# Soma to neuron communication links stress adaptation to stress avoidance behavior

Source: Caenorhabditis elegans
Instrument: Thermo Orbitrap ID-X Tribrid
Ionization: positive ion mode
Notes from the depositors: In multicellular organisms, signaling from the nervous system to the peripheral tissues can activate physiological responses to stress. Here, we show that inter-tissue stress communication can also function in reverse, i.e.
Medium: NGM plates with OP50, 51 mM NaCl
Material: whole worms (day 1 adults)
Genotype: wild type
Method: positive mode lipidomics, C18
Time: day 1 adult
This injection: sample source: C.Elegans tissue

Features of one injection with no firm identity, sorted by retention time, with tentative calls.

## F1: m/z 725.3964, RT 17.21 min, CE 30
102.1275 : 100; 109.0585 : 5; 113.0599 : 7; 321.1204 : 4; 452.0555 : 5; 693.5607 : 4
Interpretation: Small ions: 113.0599 C6H9O2+, 102.1275 C6H16N+. The spectrum may be mixed.

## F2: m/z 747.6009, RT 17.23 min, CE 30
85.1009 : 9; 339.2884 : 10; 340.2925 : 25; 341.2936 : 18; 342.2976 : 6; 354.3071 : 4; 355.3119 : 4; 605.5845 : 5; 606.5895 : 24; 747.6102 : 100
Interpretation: Small ions: 85.1009 C6H13+.

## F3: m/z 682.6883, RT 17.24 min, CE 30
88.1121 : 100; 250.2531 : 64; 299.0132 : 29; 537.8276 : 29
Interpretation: Tentatively the lipid Cer 43:1;O2 (C43H85NO3, [M+NH4]+). What was isolated is the M+1 isotope of that ion. (p = 0.55) The spectrum may be mixed.

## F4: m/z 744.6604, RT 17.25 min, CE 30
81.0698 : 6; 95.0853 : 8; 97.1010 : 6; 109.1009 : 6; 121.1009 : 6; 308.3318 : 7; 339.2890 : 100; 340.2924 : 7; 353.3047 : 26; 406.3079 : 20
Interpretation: Small ions: 121.1009 C9H13+, 109.1009 C8H13+, 97.1010 C7H13+, 95.0853 C7H11+, 81.0698 C6H9+. Ranked ion formulas (unconfirmed): C46H86N3O4+ 0.10. The spectrum may be mixed.

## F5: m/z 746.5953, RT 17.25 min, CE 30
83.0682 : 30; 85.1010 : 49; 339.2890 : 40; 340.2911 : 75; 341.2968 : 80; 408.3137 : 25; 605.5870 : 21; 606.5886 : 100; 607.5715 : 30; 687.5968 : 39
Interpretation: Small ions: 85.1010 C6H13+.

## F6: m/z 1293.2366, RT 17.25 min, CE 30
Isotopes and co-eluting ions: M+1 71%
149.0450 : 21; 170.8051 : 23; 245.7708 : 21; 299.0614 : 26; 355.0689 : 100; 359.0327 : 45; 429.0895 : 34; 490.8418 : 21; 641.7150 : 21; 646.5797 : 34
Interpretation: Likely siloxane background ion. A better scan would help confirm this. (p = 0.93)

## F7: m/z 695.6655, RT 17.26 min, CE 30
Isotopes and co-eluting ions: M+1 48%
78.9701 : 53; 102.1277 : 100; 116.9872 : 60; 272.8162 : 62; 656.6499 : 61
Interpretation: Likely inorganic or metal-containing ion. (p = 0.65)

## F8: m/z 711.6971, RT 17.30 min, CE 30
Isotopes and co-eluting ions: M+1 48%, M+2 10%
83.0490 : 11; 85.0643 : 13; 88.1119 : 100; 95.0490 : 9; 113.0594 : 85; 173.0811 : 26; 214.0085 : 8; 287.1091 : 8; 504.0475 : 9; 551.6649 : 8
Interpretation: Small ions: 113.0594 C6H9O2+, 95.0490 C6H7O+, 88.1119 C5H14N+, 85.0643 C5H9O+, 83.0490 C5H7O+. Ranked ion formulas (unconfirmed): C44H91N2O4+ 0.85.

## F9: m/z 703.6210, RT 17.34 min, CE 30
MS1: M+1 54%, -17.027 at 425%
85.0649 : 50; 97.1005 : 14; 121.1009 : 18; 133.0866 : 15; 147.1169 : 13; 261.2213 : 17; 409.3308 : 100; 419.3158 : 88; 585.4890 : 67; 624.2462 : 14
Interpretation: Ion formula probably C40H83N2O7+. This ion alone may not settle the call.

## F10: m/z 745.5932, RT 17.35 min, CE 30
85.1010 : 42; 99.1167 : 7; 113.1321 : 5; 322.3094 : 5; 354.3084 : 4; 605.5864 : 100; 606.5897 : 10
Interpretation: Ion formula probably C42H83NO7P+. Class: Glycerophospholipids. What was isolated is the M+1 isotope of that ion. (p = 0.86)

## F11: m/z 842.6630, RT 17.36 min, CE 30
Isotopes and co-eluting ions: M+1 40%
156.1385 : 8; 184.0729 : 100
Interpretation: Likely formula C48H92NO8P ([M+H]+, ion C48H93NO8P+). Class: Glycerophospholipids. (p = 0.90)

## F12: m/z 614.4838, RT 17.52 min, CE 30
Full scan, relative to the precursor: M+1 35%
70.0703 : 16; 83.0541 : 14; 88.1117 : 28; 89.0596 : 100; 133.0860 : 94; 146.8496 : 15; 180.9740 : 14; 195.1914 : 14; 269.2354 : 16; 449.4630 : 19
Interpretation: Ion formula probably C31H68NO10+. (p = 0.67)

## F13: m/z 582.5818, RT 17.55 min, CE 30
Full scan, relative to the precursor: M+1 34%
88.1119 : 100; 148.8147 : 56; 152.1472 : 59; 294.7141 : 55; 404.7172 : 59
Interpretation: Ion formula probably C37H76NO3+. Some main peaks are unassigned, so the spectrum may be mixed.

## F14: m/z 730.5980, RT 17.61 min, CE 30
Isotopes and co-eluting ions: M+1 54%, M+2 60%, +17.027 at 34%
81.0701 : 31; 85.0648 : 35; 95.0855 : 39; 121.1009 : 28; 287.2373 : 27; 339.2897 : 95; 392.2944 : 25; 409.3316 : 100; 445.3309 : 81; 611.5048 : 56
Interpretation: Composition C45H80NO6+; not identified further. (p = 0.99)

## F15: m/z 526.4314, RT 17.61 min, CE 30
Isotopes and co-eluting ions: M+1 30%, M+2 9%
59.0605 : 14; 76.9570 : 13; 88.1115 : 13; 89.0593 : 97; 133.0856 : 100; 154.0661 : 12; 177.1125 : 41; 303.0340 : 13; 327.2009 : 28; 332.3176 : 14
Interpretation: Likely formula C27H56O8 ([M+NH4]+, ion C27H60NO8+). Class: Organooxygen compounds. (p = 0.85).
Structure candidates for C27H56O8 [M+NH4]+, most likely first: 0.26 CCCCCCCCCCCCCOCCOCCOCCOCCOCCOCCOCCO | 0.06 CCCCCCCCCCCC(C)OCCOCCOCCOCCOCCOCCOCCO (in silico) | 0.68 none of these
